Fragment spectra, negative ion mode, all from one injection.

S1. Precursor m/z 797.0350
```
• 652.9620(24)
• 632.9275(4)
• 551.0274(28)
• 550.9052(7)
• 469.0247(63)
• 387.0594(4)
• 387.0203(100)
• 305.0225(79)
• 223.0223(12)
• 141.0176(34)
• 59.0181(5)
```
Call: Reads as salt cluster ion (C20H30O20Na9-). RT 363 s. CE 30.

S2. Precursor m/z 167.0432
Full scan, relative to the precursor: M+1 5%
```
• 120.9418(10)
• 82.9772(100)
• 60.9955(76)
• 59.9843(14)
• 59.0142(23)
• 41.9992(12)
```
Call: Composition C5H8N2NaO3-; not identified further. Another ion of the same compound would help confirm this. Much of the strong signal is not assigned to this ion. RT 364 s. CE 30.

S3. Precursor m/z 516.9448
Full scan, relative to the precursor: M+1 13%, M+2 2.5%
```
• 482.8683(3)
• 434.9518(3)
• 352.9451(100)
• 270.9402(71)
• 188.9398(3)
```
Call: Reads as inorganic or metal-containing ion. RT 364 s. CE 30.

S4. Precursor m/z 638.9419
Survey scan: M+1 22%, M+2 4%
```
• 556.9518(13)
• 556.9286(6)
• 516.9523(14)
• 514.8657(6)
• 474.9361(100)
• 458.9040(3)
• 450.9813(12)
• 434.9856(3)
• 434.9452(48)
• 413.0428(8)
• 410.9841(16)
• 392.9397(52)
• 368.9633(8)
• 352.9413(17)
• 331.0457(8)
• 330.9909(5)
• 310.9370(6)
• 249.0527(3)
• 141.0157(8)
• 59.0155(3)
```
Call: Reads as inorganic or metal-containing ion. RT 364 s. CE 30.

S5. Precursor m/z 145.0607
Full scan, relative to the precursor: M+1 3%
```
• 127.0510(5) [C5H7N2O2- (loss of H2O)]
• 109.0394(5) [C5H5N2O- (loss of 2 H2O)]
• 86.0258(3)
• 84.0445(7) [C4H6NO- (loss of CH3NO2)]
• 82.0307(6) [C4H4NO- (loss of CH5NO2)]
• 74.0249(7) [C2H4NO2- glycinate]
• 71.0274(3)
• 67.0269(7)
• 61.0172(5)
• 60.9931(55) [CHO3- (loss of C4H8N2)]
• 59.0113(3)
• 58.0311(7) [C2H4NO- (loss of C3H5NO2)]
• 56.9956(73)
• 41.9987(100) [CNO- cyanate]
• 41.0026(4)
```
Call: [M-H]- of C5H10N2O3, probably Glutamine, NC(=O)CCC(N)C(=O)O. Class: Carboxylic acids and derivatives. RT 365 s. CE 30.
Structure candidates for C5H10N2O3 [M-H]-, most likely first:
Glutamine, NC(=O)CCC(N)C(=O)O, p=0.79
not listed, p=0.21

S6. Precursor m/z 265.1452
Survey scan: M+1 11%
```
• 265.1484(85) [precursor]
• 138.9276(31)
• 100.9739(79)
• 96.9592(100) [HO4S-]
• 61.0166(46)
• 59.0138(78) [C2H3O2-]
```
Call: C12H25O4S-; most likely C12H26O4S as [M-H]-. No structure assigned. Class: Organic sulfuric acids and derivatives. A better scan would help confirm this. RT 365 s. CE 30.
Structure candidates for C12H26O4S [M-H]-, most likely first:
Dodecyl sulfate, CCCCCCCCCCCCOS(=O)(=O)O, p=0.30
not listed, p=0.70

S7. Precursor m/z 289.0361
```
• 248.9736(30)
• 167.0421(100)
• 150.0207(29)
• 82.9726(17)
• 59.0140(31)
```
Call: Reads as inorganic or metal-containing ion. A better scan would help confirm this. RT 365 s. CE 30.

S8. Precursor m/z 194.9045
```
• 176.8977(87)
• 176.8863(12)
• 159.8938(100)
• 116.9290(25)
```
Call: Reads as inorganic or metal-containing ion. RT 367 s. CE 30.

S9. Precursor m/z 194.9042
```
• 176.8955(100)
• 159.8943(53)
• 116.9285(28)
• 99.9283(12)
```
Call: Reads as inorganic or metal-containing ion. RT 368 s. CE 30.

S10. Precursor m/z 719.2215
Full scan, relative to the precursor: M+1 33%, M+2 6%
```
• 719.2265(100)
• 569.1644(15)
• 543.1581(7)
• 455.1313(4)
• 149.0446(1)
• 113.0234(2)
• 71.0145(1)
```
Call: Tentative composition C27H43O22-. A better scan would help confirm this. RT 368 s. CE 30.

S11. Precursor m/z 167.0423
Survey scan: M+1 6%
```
• 120.9452(10)
• 120.9384(41)
• 100.0426(37)
• 82.9782(17)
• 82.9744(42) [CNaO3- (loss of C4H8N2)]
• 74.0233(16) [C2H4NO2- (loss of C3H4NNaO)]
• 72.0130(23)
• 60.9931(36) [CHO3-]
• 59.9867(100)
• 42.0001(6) [CNO-]
```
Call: [M+Na-2H]- of C5H10N2O3; best candidate, uncertain: Glutamine, NC(=O)CCC(N)C(=O)O. Class: Carboxylic acids and derivatives. Another ion of the same compound would help confirm this. RT 369 s. CE 30.

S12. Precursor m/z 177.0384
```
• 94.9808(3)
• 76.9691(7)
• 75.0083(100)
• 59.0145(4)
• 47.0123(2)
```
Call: Formula candidates: C6H9O6-, score 0.59. Top candidate: [M-H]- of C6H10O6. Under C6H9O6-: fragment formulas: 75.0083 C2H3O3-, 59.0145 C2H3O2-. RT 370 s. CE 30.

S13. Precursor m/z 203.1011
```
• 143.0826(6) [C6H11N2O2- (loss of C2H4O2)]
• 109.0403(5) [C5H5N2O- (loss of C3H10O3)]
• 59.0142(100) [C2H3O2-]
• 58.0288(33) [C2H4NO-]
```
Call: Composition C8H15N2O4-; not identified further. A better scan would help confirm this. The spectrum may be mixed. RT 370 s. CE 30.

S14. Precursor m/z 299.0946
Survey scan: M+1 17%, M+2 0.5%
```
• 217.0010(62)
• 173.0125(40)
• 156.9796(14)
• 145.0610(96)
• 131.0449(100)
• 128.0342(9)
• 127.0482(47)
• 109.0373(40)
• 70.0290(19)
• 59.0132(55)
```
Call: By mass alone: 70.0290 C3H4NO-, 59.0132 C2H3O2-. RT 370 s. CE 30.

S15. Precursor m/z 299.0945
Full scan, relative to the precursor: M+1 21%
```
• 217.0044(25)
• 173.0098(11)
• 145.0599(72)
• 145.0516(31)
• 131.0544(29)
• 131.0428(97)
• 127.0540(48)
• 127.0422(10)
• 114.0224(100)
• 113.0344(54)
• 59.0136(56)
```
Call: By mass alone: 145.0599 C5H9N2O3-, 59.0136 C2H3O2-. RT 371 s. CE 30.

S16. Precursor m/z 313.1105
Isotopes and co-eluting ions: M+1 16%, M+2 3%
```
• 255.9706(3)
• 207.0450(4)
• 188.9381(12)
• 167.0422(24)
• 162.9598(4)
• 145.0604(100) [C5H9N2O3-]
• 128.0336(13)
• 127.0505(39) [C5H7N2O2-]
• 109.0395(3)
• 101.0740(4)
```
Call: Tentative composition C12H17N4O6-. RT 371 s. CE 30.

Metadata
MS platform: ABI Sciex 6600 TripleTOF
Preparation in this study: Frozen holobiont ground, extracted with methanol/acetonitrile/water (2:2:1), dried, reconstituted in acetonitrile/water; HILIC (BEH Amide) LC-MS/MS on TripleTOF 6600, IDA, positive and negative modes.
Study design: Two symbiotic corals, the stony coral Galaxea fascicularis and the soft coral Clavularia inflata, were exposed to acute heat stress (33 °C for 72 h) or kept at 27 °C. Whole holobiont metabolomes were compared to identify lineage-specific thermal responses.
Method: HILIC, negative mode
Run type: pooled QC
Run details: sample source: holobiont; chromatography: HILIC; ACQUITY UPLC BEH Amide (100 x 2.1mm,1.7um)
Project: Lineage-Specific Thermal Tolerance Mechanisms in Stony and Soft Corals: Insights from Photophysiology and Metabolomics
